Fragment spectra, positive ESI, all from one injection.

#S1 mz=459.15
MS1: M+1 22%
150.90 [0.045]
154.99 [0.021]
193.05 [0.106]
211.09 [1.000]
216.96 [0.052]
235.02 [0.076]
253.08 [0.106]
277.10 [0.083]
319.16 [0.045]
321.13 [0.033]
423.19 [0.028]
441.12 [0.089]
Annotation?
Ion formula probably C20H27O12+. This spectrum alone may not be enough to confirm it. Retention 56.5 min. Energy setting: 35.

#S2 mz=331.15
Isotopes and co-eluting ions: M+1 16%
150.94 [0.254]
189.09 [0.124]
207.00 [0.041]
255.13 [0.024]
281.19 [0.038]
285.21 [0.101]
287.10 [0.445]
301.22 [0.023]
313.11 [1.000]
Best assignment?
Ion formula probably C19H23O5+. This spectrum alone may not be enough to confirm it. Retention 53.7 min. Energy setting: 35.

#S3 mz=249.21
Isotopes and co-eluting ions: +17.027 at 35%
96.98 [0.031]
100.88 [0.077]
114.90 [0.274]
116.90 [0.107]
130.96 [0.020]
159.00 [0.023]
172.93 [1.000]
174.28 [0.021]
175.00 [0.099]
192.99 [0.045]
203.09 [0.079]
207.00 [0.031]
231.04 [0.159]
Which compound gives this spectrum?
Ion formula probably C13H29O4+. This spectrum alone may not be enough to confirm it. Retention 53.6 min. Energy setting: 35.

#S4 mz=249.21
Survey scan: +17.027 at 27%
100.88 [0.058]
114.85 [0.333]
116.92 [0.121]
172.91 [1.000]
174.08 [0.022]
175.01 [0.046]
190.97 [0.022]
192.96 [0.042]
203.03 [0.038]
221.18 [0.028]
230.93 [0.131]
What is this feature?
Ion formula probably C13H29O4+. This spectrum alone may not be enough to confirm it. Retention 55.3 min. Energy setting: 35.

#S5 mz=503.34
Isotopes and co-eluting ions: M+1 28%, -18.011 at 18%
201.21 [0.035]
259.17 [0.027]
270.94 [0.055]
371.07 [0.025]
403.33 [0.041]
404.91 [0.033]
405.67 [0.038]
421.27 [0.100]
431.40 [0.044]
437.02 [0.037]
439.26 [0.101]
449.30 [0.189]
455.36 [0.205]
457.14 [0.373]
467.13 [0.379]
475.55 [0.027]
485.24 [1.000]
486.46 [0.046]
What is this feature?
Ion formula probably C30H47O6+. This spectrum alone may not be enough to confirm it. Retention 54.7 min. Energy setting: 35.

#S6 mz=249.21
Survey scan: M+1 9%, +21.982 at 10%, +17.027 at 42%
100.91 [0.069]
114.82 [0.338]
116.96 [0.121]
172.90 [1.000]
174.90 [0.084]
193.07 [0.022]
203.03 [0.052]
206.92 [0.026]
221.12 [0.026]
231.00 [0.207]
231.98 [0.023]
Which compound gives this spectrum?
Ion formula probably C13H29O4+. This spectrum alone may not be enough to confirm it. Retention 55.8 min. Energy setting: 35.

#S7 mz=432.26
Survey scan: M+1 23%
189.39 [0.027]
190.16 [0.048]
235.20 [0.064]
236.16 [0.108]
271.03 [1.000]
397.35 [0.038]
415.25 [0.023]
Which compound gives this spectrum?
Ion formula probably C21H38NO8+. This spectrum alone may not be enough to confirm it. Retention 56.5 min. Energy setting: 35.

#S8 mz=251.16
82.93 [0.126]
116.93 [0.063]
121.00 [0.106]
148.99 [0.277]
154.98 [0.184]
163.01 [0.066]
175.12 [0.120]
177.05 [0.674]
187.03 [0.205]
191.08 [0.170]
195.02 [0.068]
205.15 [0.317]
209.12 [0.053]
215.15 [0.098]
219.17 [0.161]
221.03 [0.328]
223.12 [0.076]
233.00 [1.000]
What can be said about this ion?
Ion formula probably C15H23O3+. This spectrum alone may not be enough to confirm it. Retention 53.8 min. Energy setting: 35.

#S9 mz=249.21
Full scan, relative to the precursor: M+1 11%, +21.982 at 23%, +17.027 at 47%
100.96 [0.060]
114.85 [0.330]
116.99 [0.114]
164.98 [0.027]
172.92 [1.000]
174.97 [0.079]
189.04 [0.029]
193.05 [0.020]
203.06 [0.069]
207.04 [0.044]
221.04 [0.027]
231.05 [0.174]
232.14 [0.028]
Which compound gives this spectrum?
Ion formula probably C13H29O4+. This spectrum alone may not be enough to confirm it. Retention 55.4 min. Energy setting: 35.

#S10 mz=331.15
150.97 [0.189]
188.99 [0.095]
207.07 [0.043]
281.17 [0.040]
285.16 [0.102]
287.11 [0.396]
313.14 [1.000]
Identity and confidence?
Ion formula probably C19H23O5+. This spectrum alone may not be enough to confirm it. Retention 53.6 min. Energy setting: 35.

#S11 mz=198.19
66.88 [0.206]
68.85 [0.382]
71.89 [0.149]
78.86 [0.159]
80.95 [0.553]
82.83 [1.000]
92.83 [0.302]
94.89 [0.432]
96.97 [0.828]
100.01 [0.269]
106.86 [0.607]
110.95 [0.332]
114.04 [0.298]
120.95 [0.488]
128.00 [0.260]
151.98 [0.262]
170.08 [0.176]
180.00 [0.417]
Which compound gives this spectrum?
Ion formula probably C12H24NO+. This spectrum alone may not be enough to confirm it. Retention 56.1 min. Energy setting: 35.

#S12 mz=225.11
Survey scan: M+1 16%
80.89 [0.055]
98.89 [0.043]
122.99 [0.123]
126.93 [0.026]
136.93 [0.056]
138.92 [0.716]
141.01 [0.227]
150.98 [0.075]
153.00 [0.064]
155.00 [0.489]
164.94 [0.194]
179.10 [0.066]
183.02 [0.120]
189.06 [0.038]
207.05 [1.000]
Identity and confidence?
Ion formula probably C12H17O4+. This spectrum alone may not be enough to confirm it. Retention 55.3 min. Energy setting: 35.

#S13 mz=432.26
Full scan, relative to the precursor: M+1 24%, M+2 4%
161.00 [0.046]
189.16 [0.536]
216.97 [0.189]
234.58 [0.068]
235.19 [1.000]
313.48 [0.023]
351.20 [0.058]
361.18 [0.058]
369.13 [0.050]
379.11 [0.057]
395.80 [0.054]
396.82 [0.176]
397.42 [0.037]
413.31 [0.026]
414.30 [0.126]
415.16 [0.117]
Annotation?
Ion formula probably C21H38NO8+. This spectrum alone may not be enough to confirm it. Retention 56.4 min. Energy setting: 35.

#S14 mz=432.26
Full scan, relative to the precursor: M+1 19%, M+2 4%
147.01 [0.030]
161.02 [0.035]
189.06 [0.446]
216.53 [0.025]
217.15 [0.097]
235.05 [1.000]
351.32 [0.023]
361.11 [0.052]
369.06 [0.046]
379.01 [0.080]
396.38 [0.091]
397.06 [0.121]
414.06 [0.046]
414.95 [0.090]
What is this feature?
Ion formula probably C21H38NO8+. This spectrum alone may not be enough to confirm it. Retention 56.4 min. Energy setting: 35.

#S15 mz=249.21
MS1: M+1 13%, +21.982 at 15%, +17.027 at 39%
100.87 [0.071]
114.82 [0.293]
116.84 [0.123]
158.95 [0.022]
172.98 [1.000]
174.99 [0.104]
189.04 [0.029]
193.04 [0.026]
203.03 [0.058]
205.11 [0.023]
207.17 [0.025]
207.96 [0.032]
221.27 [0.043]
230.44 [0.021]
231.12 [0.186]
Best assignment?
Ion formula probably C13H29O4+. This spectrum alone may not be enough to confirm it. Retention 54.9 min. Energy setting: 35.

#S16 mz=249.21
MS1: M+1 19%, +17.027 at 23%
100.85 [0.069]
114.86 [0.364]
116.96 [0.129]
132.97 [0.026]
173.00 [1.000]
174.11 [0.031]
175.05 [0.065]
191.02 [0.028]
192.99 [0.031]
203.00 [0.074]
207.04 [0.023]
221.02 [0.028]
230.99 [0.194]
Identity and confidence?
Ion formula probably C13H29O4+. This spectrum alone may not be enough to confirm it. Retention 55.9 min. Energy setting: 35.

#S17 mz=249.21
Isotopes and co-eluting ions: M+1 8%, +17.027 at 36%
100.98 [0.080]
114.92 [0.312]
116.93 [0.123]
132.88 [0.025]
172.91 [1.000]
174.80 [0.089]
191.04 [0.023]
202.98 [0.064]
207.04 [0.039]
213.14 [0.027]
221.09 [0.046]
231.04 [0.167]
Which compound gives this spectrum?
Ion formula probably C13H29O4+. This spectrum alone may not be enough to confirm it. Retention 54.9 min. Energy setting: 35.

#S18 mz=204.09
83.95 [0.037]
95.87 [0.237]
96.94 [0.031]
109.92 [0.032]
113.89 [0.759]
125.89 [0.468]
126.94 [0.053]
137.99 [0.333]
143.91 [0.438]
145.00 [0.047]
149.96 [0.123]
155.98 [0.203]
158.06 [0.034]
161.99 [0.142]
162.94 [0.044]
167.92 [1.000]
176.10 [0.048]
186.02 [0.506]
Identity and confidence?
Ion formula probably C8H14NO5+. This spectrum alone may not be enough to confirm it. Retention 55.7 min. Energy setting: 35.

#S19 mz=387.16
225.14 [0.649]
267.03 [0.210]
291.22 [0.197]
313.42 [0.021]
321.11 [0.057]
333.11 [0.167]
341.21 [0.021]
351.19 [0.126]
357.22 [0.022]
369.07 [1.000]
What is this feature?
Ion formula probably C16H28NaO9+. This spectrum alone may not be enough to confirm it. Retention 55.1 min. Energy setting: 35.

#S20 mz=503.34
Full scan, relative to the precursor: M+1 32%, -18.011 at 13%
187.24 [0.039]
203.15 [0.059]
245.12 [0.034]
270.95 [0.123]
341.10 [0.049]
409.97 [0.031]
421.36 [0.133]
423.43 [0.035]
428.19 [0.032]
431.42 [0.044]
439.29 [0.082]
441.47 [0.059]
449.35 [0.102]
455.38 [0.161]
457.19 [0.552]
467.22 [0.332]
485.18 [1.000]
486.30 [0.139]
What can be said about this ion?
Ion formula probably C30H47O6+. This spectrum alone may not be enough to confirm it. Retention 54.9 min. Energy setting: 35.

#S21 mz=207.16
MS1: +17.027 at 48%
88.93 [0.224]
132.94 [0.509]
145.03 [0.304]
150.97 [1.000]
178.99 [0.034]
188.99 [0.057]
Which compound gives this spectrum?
Ion formula probably C10H23O4+. This spectrum alone may not be enough to confirm it. Retention 53.3 min. Energy setting: 35.

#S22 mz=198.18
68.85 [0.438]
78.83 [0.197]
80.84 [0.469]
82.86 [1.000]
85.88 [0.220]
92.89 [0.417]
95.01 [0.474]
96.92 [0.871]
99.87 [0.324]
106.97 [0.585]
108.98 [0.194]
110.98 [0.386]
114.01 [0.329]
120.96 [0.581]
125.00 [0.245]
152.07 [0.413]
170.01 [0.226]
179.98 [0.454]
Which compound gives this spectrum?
Ion formula probably C12H24NO+. This spectrum alone may not be enough to confirm it. Retention 56.0 min. Energy setting: 35.

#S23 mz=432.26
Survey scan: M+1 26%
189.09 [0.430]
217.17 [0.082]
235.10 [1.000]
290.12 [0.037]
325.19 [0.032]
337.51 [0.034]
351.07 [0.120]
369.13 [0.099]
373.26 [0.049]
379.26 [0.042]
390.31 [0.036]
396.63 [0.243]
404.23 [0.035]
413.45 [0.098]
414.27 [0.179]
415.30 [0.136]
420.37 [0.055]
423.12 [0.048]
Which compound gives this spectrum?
Ion formula probably C21H38NO8+. This spectrum alone may not be enough to confirm it. Retention 56.3 min. Energy setting: 35.

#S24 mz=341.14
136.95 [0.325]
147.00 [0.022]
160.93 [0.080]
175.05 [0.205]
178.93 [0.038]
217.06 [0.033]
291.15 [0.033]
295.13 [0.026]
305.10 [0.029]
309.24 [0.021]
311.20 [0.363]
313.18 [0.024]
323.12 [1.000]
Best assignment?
Ion formula probably C20H21O5+. This spectrum alone may not be enough to confirm it. Retention 53.9 min. Energy setting: 35.

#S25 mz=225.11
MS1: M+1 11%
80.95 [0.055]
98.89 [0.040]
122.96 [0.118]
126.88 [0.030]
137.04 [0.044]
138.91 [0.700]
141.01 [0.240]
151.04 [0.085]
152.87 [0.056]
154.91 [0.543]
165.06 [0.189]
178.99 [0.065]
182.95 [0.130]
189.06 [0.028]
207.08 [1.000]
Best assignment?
Ion formula probably C12H17O4+. This spectrum alone may not be enough to confirm it. Retention 55.1 min. Energy setting: 35.

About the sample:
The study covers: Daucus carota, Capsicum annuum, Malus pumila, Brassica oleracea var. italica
MS platform: LTQ-FT (Thermo Fisher Scientific)
Sample metadata: isolate: KDRI2022_SE62_KP015; tissue: fruit; organism: Fragaria x ananassa
Dataset: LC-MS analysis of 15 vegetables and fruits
